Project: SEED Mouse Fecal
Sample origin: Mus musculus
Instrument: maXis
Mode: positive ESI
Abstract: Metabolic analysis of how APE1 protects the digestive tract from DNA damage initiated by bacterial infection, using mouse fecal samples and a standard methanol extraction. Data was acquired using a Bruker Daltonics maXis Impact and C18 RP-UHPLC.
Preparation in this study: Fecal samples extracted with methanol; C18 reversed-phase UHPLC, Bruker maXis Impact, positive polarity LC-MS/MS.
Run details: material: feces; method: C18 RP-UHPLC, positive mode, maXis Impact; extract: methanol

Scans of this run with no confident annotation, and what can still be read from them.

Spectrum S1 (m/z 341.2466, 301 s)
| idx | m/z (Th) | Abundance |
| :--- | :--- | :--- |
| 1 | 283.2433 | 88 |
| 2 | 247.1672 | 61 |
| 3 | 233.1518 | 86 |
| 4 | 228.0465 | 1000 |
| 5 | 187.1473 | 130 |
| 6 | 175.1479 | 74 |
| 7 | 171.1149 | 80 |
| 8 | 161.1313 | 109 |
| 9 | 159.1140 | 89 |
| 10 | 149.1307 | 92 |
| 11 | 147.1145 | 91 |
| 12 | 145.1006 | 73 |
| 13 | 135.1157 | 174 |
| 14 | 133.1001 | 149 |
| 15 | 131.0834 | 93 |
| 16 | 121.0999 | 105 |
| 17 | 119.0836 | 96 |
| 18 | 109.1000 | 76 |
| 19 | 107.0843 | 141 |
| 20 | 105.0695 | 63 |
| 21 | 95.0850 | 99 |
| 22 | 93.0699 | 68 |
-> Ion formula probably C23H33O2+. Some main peaks are unassigned, so the spectrum may be mixed.

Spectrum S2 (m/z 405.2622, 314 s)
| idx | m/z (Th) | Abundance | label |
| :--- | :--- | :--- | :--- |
| 1 | 405.2632 | 458 | precursor |
| 2 | 387.2522 | 698 | C24H35O4+ loss of H2O |
| 3 | 369.2375 | 563 | C24H33O3+ loss of 2 H2O |
| 4 | 351.2289 | 429 | C24H31O2+ loss of 3 H2O |
| 5 | 341.2458 | 699 | C23H33O2+ loss of CH2O2 + H2O |
| 6 | 323.2336 | 398 | C23H31O+ loss of CH6O4 |
| 7 | 263.0800 | 1000 |  |
| 8 | 199.1467 | 453 | C15H19+ |
| 9 | 185.1300 | 550 | C14H17+ |
| 10 | 175.1108 | 501 | C12H15O+ |
| 11 | 171.1165 | 399 | C13H15+ |
| 12 | 159.1161 | 519 | C12H15+ |
| 13 | 157.1008 | 457 | C12H13+ |
| 14 | 149.1311 | 435 | C11H17+ |
| 15 | 147.1149 | 571 | C11H15+ |
| 16 | 145.0992 | 777 | C11H13+ |
| 17 | 135.1154 | 626 | C10H15+ |
| 18 | 133.0992 | 690 | C10H13+ |
| 19 | 121.1007 | 551 | C9H13+ |
| 20 | 119.0841 | 468 | C9H11+ |
| 21 | 109.1004 | 443 | C8H13+ |
| 22 | 105.0690 | 650 | C8H9+ |
-> C24H37O5+; most likely C24H36O5 as [M+H]+. No structure assigned. This scan alone may not settle the call. Estimated probability 0.76.
Structure candidates for C24H36O5 [M+H]+, most likely first: CC(CCC(=O)O)C1CCC2C1(C)CCC1C23C=CC2(CC(O)CCC12C)OO3 (0.08) | 6,7-diketolithocholic acid, CC(CCC(=O)O)C1CCC2C3C(=O)C(=O)C4CC(O)CCC4(C)C3CCC12C (0.06) | CC(CCC(=O)O)C1CCC2C3CCC4CC(O)C(=O)C(=O)C4(C)C3CCC12C (0.03) | not listed (0.83)

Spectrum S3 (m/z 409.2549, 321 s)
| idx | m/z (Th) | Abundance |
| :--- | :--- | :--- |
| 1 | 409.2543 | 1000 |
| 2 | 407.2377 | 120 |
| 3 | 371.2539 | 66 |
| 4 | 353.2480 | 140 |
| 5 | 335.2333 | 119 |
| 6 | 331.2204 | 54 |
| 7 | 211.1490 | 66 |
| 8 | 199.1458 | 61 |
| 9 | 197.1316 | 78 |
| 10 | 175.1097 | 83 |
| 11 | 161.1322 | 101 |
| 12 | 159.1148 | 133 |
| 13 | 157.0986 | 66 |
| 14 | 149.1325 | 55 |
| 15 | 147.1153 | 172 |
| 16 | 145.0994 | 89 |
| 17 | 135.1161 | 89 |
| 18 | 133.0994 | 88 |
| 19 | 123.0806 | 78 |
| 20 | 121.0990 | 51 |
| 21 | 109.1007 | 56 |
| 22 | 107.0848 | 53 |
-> Low-mass fragments fit 161.1322 C12H17+, 149.1325 C11H17+, 135.1161 C10H15+, 109.1007 C8H13+. Ranked ion formulas (unconfirmed): C21H36F3O4+ 0.08. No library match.

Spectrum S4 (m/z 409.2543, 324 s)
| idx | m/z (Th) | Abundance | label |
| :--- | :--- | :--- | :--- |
| 1 | 409.2542 | 1000 | precursor |
| 2 | 353.2465 | 288 |  |
| 3 | 343.2589 | 94 |  |
| 4 | 335.2363 | 121 |  |
| 5 | 317.2253 | 57 |  |
| 6 | 235.1662 | 59 | C15H23O2+ |
| 7 | 213.1620 | 66 | C16H21+ |
| 8 | 199.1470 | 58 | C15H19+ |
| 9 | 175.1469 | 53 | C13H19+ |
| 10 | 161.1311 | 53 | C12H17+ |
| 11 | 159.1145 | 50 | C12H15+ |
| 12 | 149.0946 | 50 | C10H13O+ |
| 13 | 147.1157 | 73 | C11H15+ |
| 14 | 145.1002 | 64 | C11H13+ |
| 15 | 135.1136 | 79 |  |
| 16 | 133.1006 | 74 | C10H13+ |
| 17 | 121.0989 | 61 |  |
| 18 | 109.0994 | 60 | C8H13+ |
| 19 | 107.0851 | 50 | C8H11+ |
| 20 | 105.0692 | 84 | C8H9+ |
| 21 | 95.0841 | 63 | C7H11+ |
| 22 | 93.0686 | 48 | C7H9+ |
-> Ion formula probably C23H37O6+. This scan alone may not settle the call. Estimated probability 0.73.

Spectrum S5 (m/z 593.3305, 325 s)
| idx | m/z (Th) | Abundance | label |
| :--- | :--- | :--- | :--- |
| 1 | 470.2629 | 40 |  |
| 2 | 468.2466 | 32 |  |
| 3 | 345.1773 | 23 |  |
| 4 | 344.1707 | 44 |  |
| 5 | 343.1650 | 45 |  |
| 6 | 305.1825 | 24 |  |
| 7 | 304.1721 | 74 |  |
| 8 | 303.1685 | 396 | C17H23N2O3+ |
| 9 | 181.1039 | 114 |  |
| 10 | 180.1006 | 1000 | C10H14NO2+ |
| 11 | 124.0746 | 44 | C7H10NO+ |
-> [M+H]+ of C33H44N4O6; best candidate, uncertain: Urobilinogen, CCC1=C(C)C(Cc2[nH]c(Cc3[nH]c(CC4NC(=O)C(C)=C4CC)c(C)c3CCC(=O)O)c(CCC(=O)O)c2C)NC1=O. Estimated probability 0.65.
Structure candidates for C33H44N4O6 [M+H]+, most likely first: Urobilinogen, CCC1=C(C)C(Cc2[nH]c(Cc3[nH]c(CC4NC(=O)C(C)=C4CC)c(C)c3CCC(=O)O)c(CCC(=O)O)c2C)NC1=O (0.65) | CCC1=C(C)C(Cc2[nH]c(Cc3[nH]c(CC4NC(=O)C(CC)=C4C)c(C)c3CCC(=O)O)c(CCC(=O)O)c2C)NC1=O (0.06) | not listed (0.29)

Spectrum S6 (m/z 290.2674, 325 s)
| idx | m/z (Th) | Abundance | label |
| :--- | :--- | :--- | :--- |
| 1 | 290.2633 | 292 |  |
| 2 | 243.2494 | 134 |  |
| 3 | 242.2468 | 1000 | C15H32NO+ loss of CH4O2 |
| 4 | 198.1339 | 37 |  |
| 5 | 166.0836 | 42 |  |
| 6 | 165.0894 | 44 |  |
| 7 | 160.1221 | 47 |  |
| 8 | 153.0204 | 43 |  |
| 9 | 151.1115 | 49 | C10H15O+ |
| 10 | 147.1153 | 54 | C11H15+ |
| 11 | 135.0785 | 40 |  |
| 12 | 131.0828 | 84 |  |
| 13 | 121.0993 | 67 | C9H13+ |
| 14 | 118.0863 | 97 | C5H12NO2+ |
| 15 | 105.0674 | 43 |  |
| 16 | 95.0844 | 49 | C7H11+ |
| 17 | 88.0747 | 231 | C4H10NO+ |
| 18 | 79.0541 | 57 | C6H7+ |
-> C16H36NO3+; most likely C16H35NO3 as [M+H]+. No structure assigned. Class: Organonitrogen compounds. Estimated probability 0.78.
Structure candidates for C16H35NO3 [M+H]+, most likely first: N,N-bis(2-hydroxyethyl)dodecan-1-amine oxide, CCCCCCCCCCCC[N+]([O-])(CCO)CCO (0.46) | not listed (0.54)

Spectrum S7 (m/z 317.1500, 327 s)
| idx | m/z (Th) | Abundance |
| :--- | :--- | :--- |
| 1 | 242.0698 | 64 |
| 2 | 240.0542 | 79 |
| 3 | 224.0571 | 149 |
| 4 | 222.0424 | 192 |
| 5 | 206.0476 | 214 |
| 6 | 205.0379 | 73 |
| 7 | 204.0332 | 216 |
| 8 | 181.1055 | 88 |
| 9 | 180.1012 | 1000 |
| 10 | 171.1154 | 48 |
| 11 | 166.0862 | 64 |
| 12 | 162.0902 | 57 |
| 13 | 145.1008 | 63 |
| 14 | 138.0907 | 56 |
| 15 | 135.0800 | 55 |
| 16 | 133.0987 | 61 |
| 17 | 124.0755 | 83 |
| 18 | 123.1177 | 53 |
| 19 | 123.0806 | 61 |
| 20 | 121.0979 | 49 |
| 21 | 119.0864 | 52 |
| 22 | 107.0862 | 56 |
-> Low-mass fragments fit 145.1008 C11H13+, 123.1177 C9H15+, 107.0862 C8H11+. No formula scored well. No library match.

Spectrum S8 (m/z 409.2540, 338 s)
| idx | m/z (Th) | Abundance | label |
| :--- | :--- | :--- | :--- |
| 1 | 409.2537 | 1000 | precursor |
| 2 | 407.2328 | 123 |  |
| 3 | 271.2254 | 239 | C16H31O3+ |
| 4 | 269.1333 | 94 |  |
| 5 | 235.1270 | 81 |  |
| 6 | 189.1631 | 365 | C14H21+ |
| 7 | 173.1311 | 77 | C13H17+ |
| 8 | 163.1456 | 109 |  |
| 9 | 149.0929 | 69 |  |
| 10 | 147.1157 | 121 | C11H15+ |
| 11 | 145.1005 | 80 | C11H13+ |
| 12 | 135.0800 | 84 | C9H11O+ |
| 13 | 133.0985 | 153 |  |
| 14 | 131.0842 | 88 | C10H11+ |
| 15 | 123.0779 | 67 |  |
| 16 | 119.0836 | 181 | C9H11+ |
| 17 | 109.1020 | 80 | C8H13+ |
| 18 | 107.0856 | 124 | C8H11+ |
| 19 | 95.0853 | 109 | C7H11+ |
| 20 | 93.0691 | 138 | C7H9+ |
| 21 | 91.0534 | 99 | C7H7+ |
| 22 | 81.0715 | 76 |  |
-> Ion formula probably C23H37O6+. This scan alone may not settle the call. Estimated probability 0.75.
Structure candidates for C23H36O6 [M+H]+, most likely first: Mevinic acid, CCC(C)C(=O)OC1CCC=C2C=CC(C)C(CCC(O)CC(O)CC(=O)O)C21 (0.15) | not listed (0.85)
